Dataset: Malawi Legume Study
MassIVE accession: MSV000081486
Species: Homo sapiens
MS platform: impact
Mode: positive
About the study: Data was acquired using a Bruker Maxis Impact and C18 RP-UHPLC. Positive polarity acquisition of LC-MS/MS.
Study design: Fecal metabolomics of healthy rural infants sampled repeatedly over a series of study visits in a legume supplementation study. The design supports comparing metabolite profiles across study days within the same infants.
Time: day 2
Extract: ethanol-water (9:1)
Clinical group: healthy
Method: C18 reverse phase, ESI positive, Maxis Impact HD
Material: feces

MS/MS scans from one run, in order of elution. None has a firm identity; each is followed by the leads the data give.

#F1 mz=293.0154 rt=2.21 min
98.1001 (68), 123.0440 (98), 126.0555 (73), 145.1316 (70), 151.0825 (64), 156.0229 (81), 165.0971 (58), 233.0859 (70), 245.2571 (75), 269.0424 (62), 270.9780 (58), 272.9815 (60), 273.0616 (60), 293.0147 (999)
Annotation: Best ion formula, uncertain: C9H10N4NaO2S2+. This scan alone may not settle the call.

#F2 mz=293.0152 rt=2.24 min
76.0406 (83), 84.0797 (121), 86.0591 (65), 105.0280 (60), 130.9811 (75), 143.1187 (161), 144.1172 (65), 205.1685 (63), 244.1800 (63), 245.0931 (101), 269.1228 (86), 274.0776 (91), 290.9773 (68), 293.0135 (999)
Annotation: Best ion formula, uncertain: C9H10N4NaO2S2+. This scan alone may not settle the call.

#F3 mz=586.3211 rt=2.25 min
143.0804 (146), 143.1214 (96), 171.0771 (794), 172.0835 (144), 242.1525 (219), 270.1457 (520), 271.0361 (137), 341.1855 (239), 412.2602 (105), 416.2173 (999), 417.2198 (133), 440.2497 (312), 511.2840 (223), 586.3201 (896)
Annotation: C25H44N7O9+; most likely C25H43N7O9 as [M+H]+. No structure assigned. This scan alone may not settle the call.
Peak formulas, by exact mass: 586.3201 = precursor | 511.2840 = C24H39N4O8+ | 242.1525 = C11H20N3O3+ | 172.0835 = C5H10N5O2+ | 171.0771 = C7H11N2O3+

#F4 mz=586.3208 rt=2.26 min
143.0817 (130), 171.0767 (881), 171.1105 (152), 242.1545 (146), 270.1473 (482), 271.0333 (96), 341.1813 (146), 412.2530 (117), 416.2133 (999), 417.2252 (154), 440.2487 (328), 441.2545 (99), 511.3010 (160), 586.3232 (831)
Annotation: C25H44N7O9+; most likely C25H43N7O9 as [M+H]+. No structure assigned.
Peak formulas, by exact mass: 586.3232 = precursor | 171.0767 = C7H11N2O3+ | 143.0817 = C6H11N2O2+

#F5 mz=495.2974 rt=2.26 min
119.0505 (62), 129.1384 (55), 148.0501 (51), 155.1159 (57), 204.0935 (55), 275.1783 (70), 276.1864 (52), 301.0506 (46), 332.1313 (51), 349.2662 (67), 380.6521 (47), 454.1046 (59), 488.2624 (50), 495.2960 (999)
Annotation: The ion is C28H39N4O4+. This scan alone may not settle the call.

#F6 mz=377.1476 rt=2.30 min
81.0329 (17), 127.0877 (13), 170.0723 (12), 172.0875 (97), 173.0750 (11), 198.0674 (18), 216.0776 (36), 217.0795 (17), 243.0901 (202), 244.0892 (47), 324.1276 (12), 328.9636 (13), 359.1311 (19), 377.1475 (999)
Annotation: [M+H]+ of C17H20N4O6, probably Riboflavin, Cc1cc2nc3c(=O)[nH]c(=O)nc-3n(CC(O)C(O)C(O)CO)c2cc1C. Likely class: Pteridines and derivatives.
Ranked candidates for C17H20N4O6 [M+H]+: Riboflavin, Cc1cc2nc3c(=O)[nH]c(=O)nc-3n(CC(O)C(O)C(O)CO)c2cc1C, p=0.88 | none of these, p=0.12
Peak formulas, by exact mass: 377.1475 = precursor | 244.0892 = C16H10N3+ | 216.0776 = C11H10N3O2+ | 198.0674 = C11H8N3O+ | 172.0875 = C10H10N3+ | 170.0723 = C10H8N3+ | 127.0877 = C6H11N2O+

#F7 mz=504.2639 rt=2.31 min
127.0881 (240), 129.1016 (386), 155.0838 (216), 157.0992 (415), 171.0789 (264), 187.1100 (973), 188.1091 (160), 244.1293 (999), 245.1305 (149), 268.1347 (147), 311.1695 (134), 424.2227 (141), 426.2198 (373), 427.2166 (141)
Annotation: Losses from the precursor: C6H6 to 426.2198. Tentative formulas, best first: C28H39KN3O3+, score 0.61. Top candidate: [M+K]+ of C28H39N3O3. Assuming C28H39KN3O3+: fragment formulas: 427.2166 C26H32KN2O+, 424.2227 C26H31KN3+, 311.1695 C20H23O3+, 188.1091 C12H14NO+, 187.1100 C8H15N2O3+, 157.0992 C7H13N2O2+, 129.1016 C6H13N2O+, 127.0881 C6H11N2O+. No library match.

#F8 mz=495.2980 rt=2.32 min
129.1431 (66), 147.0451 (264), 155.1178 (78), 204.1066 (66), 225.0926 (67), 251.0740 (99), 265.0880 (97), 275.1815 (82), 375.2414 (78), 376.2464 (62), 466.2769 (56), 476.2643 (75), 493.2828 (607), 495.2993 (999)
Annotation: C28H39N4O4+; most likely C28H38N4O4 as [M+H]+. No structure assigned. This scan alone may not settle the call.
Ranked candidates for C28H38N4O4 [M+H]+: O=C1CC(c2ccc(O)cc2)NCCCNCCCCN(C(=O)C=Cc2ccc(O)cc2)CCCN1, p=0.08 | O=C1CC2NCCCNCCCCN(CCCN1)C(=O)CCc1ccc(O)c(c1)Oc1ccc2cc1 (in silico), p=0.08 | none of these, p=0.84
Peak formulas, by exact mass: 495.2993 = precursor | 466.2769 = C27H36N3O4+ | 275.1815 = C21H23+ | 265.0880 = C17H13O3+ | 251.0740 = C16H11O3+ | 225.0926 = C15H13O2+ | 155.1178 = C8H15N2O+ | 147.0451 = C9H7O2+

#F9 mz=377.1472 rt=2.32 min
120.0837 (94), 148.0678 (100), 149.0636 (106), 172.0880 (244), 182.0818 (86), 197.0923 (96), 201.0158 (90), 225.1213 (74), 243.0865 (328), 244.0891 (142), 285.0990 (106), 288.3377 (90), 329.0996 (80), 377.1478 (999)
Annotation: [M+H]+ of C17H20N4O6; best candidate, uncertain: Riboflavin, Cc1cc2nc3c(=O)[nH]c(=O)nc-3n(CC(O)C(O)C(O)CO)c2cc1C. Likely class: Pteridines and derivatives.
Ranked candidates for C17H20N4O6 [M+H]+: Riboflavin, Cc1cc2nc3c(=O)[nH]c(=O)nc-3n(CC(O)C(O)C(O)CO)c2cc1C, p=0.56 | Cc1ccc2c(nc3c(=O)[nH]c(=O)nc-3n2CC(O)C(O)C(O)CO)c1C, p=0.09 | none of these, p=0.35
Peak formulas, by exact mass: 377.1478 = precursor | 285.0990 = C14H13N4O3+ | 243.0865 = C11H15O6+ | 201.0158 = C6H5N2O6+ | 197.0923 = C9H13N2O3+ | 182.0818 = C9H12NO3+ | 172.0880 = C10H10N3+

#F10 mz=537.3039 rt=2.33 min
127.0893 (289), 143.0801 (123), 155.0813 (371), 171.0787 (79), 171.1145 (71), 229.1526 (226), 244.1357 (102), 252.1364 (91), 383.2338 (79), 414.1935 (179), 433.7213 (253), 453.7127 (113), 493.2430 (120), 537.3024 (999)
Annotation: Fragments with one fitting formula: 127.0893 C6H11N2O+. Formula: undetermined. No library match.

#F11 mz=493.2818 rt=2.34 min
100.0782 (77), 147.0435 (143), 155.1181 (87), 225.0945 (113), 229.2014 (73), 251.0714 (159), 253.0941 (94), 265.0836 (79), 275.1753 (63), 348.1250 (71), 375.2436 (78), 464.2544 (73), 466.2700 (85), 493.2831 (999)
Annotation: C28H37N4O4+; most likely C28H36N4O4 as [M+H]+. No structure assigned. This scan alone may not settle the call.
Ranked candidates for C28H36N4O4 [M+H]+: O=C1C2c3cc(ccc3OC2c2ccc(O)cc2)C2CC(O)=NCCCN1CCCCNCCCN2, p=0.22 | O=C1CC2NCCCNCCCCN(CCCN1)C(=O)C=Cc1ccc(O)c(c1)Oc1ccc2cc1, p=0.12 | O=C1CC2NCCCNCCCCN(CCCN1)C(=O)C1c3c(cccc32)OC1c1ccc(O)cc1, p=0.12 | none of these, p=0.54
Peak formulas, by exact mass: 493.2831 = precursor | 466.2700 = C27H36N3O4+ | 464.2544 = C27H34N3O4+ | 348.1250 = C21H18NO4+ | 253.0941 = C10H13N4O4+ | 251.0714 = C16H11O3+ | 229.2014 = C11H25N4O+ | 225.0945 = C15H13O2+ | 155.1181 = C8H15N2O+ | 100.0782 = C5H10NO+

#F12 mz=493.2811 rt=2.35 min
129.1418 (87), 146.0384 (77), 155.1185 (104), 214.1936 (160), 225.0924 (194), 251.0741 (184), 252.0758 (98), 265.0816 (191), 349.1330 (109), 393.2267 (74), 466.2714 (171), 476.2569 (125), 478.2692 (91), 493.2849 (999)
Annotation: C28H37N4O4+; most likely C28H36N4O4 as [M+H]+. No structure assigned. This scan alone may not settle the call.
Ranked candidates for C28H36N4O4 [M+H]+: O=C1C2c3cc(ccc3OC2c2ccc(O)cc2)C2CC(O)=NCCCN1CCCCNCCCN2, p=0.22 | O=C1CC2NCCCNCCCCN(CCCN1)C(=O)C=Cc1ccc(O)c(c1)Oc1ccc2cc1, p=0.12 | O=C1CC2NCCCNCCCCN(CCCN1)C(=O)C1c3c(cccc32)OC1c1ccc(O)cc1, p=0.12 | none of these, p=0.54
Peak formulas, by exact mass: 493.2849 = precursor | 476.2569 = C28H34N3O4+ | 466.2714 = C27H36N3O4+ | 393.2267 = C23H29N4O2+ | 349.1330 = C19H17N4O3+ | 252.0758 = C14H10N3O2+ | 251.0741 = C16H11O3+ | 225.0924 = C15H13O2+ | 214.1936 = C11H24N3O+ | 155.1185 = C8H15N2O+

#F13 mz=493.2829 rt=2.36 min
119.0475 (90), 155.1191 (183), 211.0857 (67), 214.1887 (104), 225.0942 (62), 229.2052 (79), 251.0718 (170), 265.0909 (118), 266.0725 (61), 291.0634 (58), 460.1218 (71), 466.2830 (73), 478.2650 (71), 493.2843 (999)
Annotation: Tentatively O=C1C2c3cc(ccc3OC2c2ccc(O)cc2)C2CC(O)=NCCCN1CCCCNCCCN2 or a related isomer (C28H36N4O4, [M+H]+). This scan alone may not settle the call.
Ranked candidates for C28H36N4O4 [M+H]+: O=C1C2c3cc(ccc3OC2c2ccc(O)cc2)C2CC(O)=NCCCN1CCCCNCCCN2, p=0.34 | O=C1CC2NCCCNCCCCN(CCCN1)C(=O)C1c3c(cccc32)OC1c1ccc(O)cc1, p=0.10 | O=C1CC2NCCCNCCCCN(CCCN1)C(=O)C=Cc1ccc(O)c(c1)Oc1ccc2cc1, p=0.05 | none of these, p=0.51
Peak formulas, by exact mass: 493.2843 = precursor | 251.0718 = C16H11O3+ | 229.2052 = C11H25N4O+ | 225.0942 = C15H13O2+ | 155.1191 = C8H15N2O+ | 119.0475 = C3H7N2O3+

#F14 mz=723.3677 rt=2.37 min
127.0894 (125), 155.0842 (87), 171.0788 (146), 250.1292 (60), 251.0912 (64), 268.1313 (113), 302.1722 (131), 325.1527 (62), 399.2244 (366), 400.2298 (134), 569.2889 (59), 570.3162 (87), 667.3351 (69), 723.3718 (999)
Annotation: Fragments with one fitting formula: 127.0894 C6H11N2O+. Tentative formulas, best first: C39H47N8O6+, score 0.33. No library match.

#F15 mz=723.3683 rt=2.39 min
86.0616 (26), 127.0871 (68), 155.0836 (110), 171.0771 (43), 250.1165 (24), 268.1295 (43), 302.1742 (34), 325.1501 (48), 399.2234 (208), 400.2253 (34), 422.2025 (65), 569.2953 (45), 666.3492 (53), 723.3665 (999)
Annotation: Fragments with one fitting formula: 86.0616 C4H8NO+. Formula: undetermined. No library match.

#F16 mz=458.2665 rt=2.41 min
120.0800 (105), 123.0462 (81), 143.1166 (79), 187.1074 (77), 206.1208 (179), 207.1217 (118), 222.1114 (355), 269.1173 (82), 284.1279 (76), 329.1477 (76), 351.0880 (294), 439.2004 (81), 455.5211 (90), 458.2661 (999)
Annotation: Best ion formula, uncertain: C25H36N3O5+. This scan alone may not settle the call.

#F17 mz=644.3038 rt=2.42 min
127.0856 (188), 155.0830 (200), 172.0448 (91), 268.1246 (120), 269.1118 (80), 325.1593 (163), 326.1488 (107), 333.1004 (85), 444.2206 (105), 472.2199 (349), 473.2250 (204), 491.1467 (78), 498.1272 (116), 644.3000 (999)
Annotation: Formula: undetermined. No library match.

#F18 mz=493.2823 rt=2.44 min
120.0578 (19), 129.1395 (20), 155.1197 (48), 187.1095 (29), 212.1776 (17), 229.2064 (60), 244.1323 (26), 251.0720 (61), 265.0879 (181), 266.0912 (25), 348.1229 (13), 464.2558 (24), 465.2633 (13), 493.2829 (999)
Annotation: Tentatively O=C1CC2NCCCNCCCCN(CCCN1)C(=O)C1c3c(cccc32)OC1c1ccc(O)cc1 or a related isomer (C28H36N4O4, [M+H]+).
Ranked candidates for C28H36N4O4 [M+H]+: O=C1C2c3cc(ccc3OC2c2ccc(O)cc2)C2CC(O)=NCCCN1CCCCNCCCN2, p=0.27 | O=C1CC2NCCCNCCCCN(CCCN1)C(=O)C=Cc1ccc(O)c(c1)Oc1ccc2cc1, p=0.15 | O=C1CC2NCCCNCCCCN(CCCN1)C(=O)C1c3c(cccc32)OC1c1ccc(O)cc1, p=0.14 | none of these, p=0.44
Peak formulas, by exact mass: 493.2829 = precursor | 464.2558 = C27H34N3O4+ | 348.1229 = C21H18NO4+ | 265.0879 = C17H13O3+ | 251.0720 = C16H11O3+ | 229.2064 = C11H25N4O+ | 212.1776 = C11H22N3O+ | 187.1095 = C8H15N2O3+ | 155.1197 = C8H15N2O+ | 129.1395 = C7H17N2+

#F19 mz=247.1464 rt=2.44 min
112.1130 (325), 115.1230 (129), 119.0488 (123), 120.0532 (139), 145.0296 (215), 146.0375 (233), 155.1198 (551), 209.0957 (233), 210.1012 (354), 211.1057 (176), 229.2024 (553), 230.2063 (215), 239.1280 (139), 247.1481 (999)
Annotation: Best ion formula, uncertain: C14H19N2O2+. This scan alone may not settle the call.

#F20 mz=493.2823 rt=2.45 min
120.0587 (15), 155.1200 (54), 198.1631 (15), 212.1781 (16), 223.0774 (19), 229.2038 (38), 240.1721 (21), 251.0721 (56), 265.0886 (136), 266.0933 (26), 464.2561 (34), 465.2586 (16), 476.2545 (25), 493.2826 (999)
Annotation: Tentatively O=C1CC2NCCCNCCCCN(CCCN1)C(=O)C1c3c(cccc32)OC1c1ccc(O)cc1 or a related isomer (C28H36N4O4, [M+H]+).
Ranked candidates for C28H36N4O4 [M+H]+: O=C1C2c3cc(ccc3OC2c2ccc(O)cc2)C2CC(O)=NCCCN1CCCCNCCCN2, p=0.27 | O=C1CC2NCCCNCCCCN(CCCN1)C(=O)C=Cc1ccc(O)c(c1)Oc1ccc2cc1, p=0.15 | O=C1CC2NCCCNCCCCN(CCCN1)C(=O)C1c3c(cccc32)OC1c1ccc(O)cc1, p=0.14 | none of these, p=0.44
Peak formulas, by exact mass: 493.2826 = precursor | 476.2545 = C28H34N3O4+ | 464.2561 = C27H34N3O4+ | 265.0886 = C17H13O3+ | 251.0721 = C16H11O3+ | 240.1721 = C12H22N3O2+ | 229.2038 = C11H25N4O+ | 223.0774 = C15H11O2+ | 212.1781 = C11H22N3O+ | 155.1200 = C8H15N2O+

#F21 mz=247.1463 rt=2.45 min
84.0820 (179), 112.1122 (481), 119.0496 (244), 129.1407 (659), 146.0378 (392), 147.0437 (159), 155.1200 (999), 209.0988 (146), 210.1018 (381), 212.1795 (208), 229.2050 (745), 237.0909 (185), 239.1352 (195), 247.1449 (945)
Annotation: Best ion formula, uncertain: C14H19N2O2+. This scan alone may not settle the call.

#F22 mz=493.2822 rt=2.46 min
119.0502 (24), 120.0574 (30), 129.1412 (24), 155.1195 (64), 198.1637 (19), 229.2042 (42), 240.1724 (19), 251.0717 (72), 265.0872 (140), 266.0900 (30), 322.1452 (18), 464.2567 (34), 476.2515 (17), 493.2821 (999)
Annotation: Tentatively O=C1CC2NCCCNCCCCN(CCCN1)C(=O)C1c3c(cccc32)OC1c1ccc(O)cc1 or a related isomer (C28H36N4O4, [M+H]+).
Ranked candidates for C28H36N4O4 [M+H]+: O=C1C2c3cc(ccc3OC2c2ccc(O)cc2)C2CC(O)=NCCCN1CCCCNCCCN2, p=0.27 | O=C1CC2NCCCNCCCCN(CCCN1)C(=O)C=Cc1ccc(O)c(c1)Oc1ccc2cc1, p=0.15 | O=C1CC2NCCCNCCCCN(CCCN1)C(=O)C1c3c(cccc32)OC1c1ccc(O)cc1, p=0.14 | none of these, p=0.44
Peak formulas, by exact mass: 493.2821 = precursor | 464.2567 = C27H34N3O4+ | 322.1452 = C20H20NO3+ | 265.0872 = C17H13O3+ | 251.0717 = C16H11O3+ | 240.1724 = C12H22N3O2+ | 229.2042 = C11H25N4O+ | 155.1195 = C8H15N2O+ | 129.1412 = C7H17N2+ | 120.0574 = C6H6N3+ | 119.0502 = C8H7O+

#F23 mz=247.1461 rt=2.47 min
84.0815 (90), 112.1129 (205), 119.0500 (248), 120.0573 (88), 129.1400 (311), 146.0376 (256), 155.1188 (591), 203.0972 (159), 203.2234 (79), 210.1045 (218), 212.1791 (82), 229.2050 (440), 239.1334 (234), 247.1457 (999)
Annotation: Best ion formula, uncertain: C14H19N2O2+. This scan alone may not settle the call.

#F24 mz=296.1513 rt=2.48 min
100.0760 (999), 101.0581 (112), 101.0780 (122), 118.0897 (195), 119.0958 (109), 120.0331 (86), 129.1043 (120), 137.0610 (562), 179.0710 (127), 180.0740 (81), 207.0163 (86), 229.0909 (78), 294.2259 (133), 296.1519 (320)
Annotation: C15H22NO5+; most likely C15H21NO5 as [M+H]+. No structure assigned.
Peak formulas, by exact mass: 296.1519 = precursor | 179.0710 = C10H11O3+ | 137.0610 = C8H9O2+ | 100.0760 = C5H10NO+

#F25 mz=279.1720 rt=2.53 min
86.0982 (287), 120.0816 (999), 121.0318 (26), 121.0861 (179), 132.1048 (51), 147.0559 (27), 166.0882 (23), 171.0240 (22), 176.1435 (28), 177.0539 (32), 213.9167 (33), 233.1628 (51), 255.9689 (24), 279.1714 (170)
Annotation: Tentatively H-Phe-Leu-OH, CC(C)CC(NC(=O)C(N)Cc1ccccc1)C(=O)O or a related isomer (C15H22N2O3, [M+H]+). Likely class: Carboxylic acids and derivatives.
Peak formulas, by exact mass: 279.1714 = precursor | 120.0816 = C8H10N+ | 86.0982 = C5H12N+

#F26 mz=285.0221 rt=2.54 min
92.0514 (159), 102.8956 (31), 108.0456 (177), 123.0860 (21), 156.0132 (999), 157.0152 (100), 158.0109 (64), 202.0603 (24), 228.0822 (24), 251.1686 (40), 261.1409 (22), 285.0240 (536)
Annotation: [M+H]+ of C10H9ClN4O2S, probably Sulfachloropyridazine, Nc1ccc(S(=O)(=O)Nc2ccc(Cl)nn2)cc1. Likely class: Benzene and substituted derivatives.
Ranked candidates for C10H9ClN4O2S [M+H]+: Sulfachloropyridazine, Nc1ccc(S(=O)(=O)Nc2ccc(Cl)nn2)cc1, p=0.87 | Sulfaclozine, Nc1ccc(S(=O)(=O)Nc2cncc(Cl)n2)cc1, p=0.04 | none of these, p=0.09
Peak formulas, by exact mass: 285.0240 = precursor | 158.0109 = C5H5ClN3O+ | 156.0132 = C6H6NO2S+ (*S(=O)(=O)c1ccc(N)cc1) | 108.0456 = C6H6NO+ | 92.0514 = C6H6N+ (*c1ccc(N)cc1)

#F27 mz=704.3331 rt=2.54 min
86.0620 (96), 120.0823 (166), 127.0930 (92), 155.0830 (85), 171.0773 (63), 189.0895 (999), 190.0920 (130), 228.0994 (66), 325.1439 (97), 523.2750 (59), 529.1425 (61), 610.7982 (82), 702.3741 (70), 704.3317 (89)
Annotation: Fragments with one fitting formula: 86.0620 C4H8NO+. Formula: undetermined. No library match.

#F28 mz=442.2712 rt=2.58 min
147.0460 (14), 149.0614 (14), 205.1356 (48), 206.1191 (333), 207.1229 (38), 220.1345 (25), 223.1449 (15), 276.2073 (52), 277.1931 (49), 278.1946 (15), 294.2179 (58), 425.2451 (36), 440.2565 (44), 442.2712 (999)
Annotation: C25H36N3O4+; most likely C25H35N3O4 as [M+H]+. No structure assigned. Likely class: Phenols.
Ranked candidates for C25H35N3O4 [M+H]+: NCCCCN(CCCNC(=O)CCc1ccc(O)cc1)C(=O)CCc1ccc(O)cc1 (in silico), p=0.11 | O=C(CCc1ccc(O)cc1)NCCCCNCCCNC(=O)CCc1ccc(O)cc1 (in silico), p=0.05 | none of these, p=0.84
Peak formulas, by exact mass: 442.2712 = precursor | 425.2451 = C25H33N2O4+ | 294.2179 = C16H28N3O2+ | 277.1931 = C16H25N2O2+ | 276.2073 = C16H26N3O+ | 223.1449 = C12H19N2O2+ | 220.1345 = C13H18NO2+ | 206.1191 = C12H16NO2+ | 205.1356 = C12H17N2O+ | 149.0614 = C9H9O2+ | 147.0460 = C9H7O2+

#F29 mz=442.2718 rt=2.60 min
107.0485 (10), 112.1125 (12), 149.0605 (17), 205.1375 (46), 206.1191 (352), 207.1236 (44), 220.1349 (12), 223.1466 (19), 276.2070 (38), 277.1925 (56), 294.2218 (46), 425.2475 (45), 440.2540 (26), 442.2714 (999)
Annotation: C25H36N3O4+; most likely C25H35N3O4 as [M+H]+. No structure assigned.
Ranked candidates for C25H35N3O4 [M+H]+: NCCCCN(CCCNC(=O)CCc1ccc(O)cc1)C(=O)CCc1ccc(O)cc1 (in silico), p=0.11 | O=C(CCc1ccc(O)cc1)NCCCCNCCCNC(=O)CCc1ccc(O)cc1 (in silico), p=0.05 | none of these, p=0.84
Peak formulas, by exact mass: 442.2714 = precursor | 425.2475 = C25H33N2O4+ | 277.1925 = C16H25N2O2+ | 276.2070 = C16H26N3O+ | 223.1466 = C12H19N2O2+ | 206.1191 = C12H16NO2+ | 205.1375 = C12H17N2O+ | 149.0605 = C9H9O2+
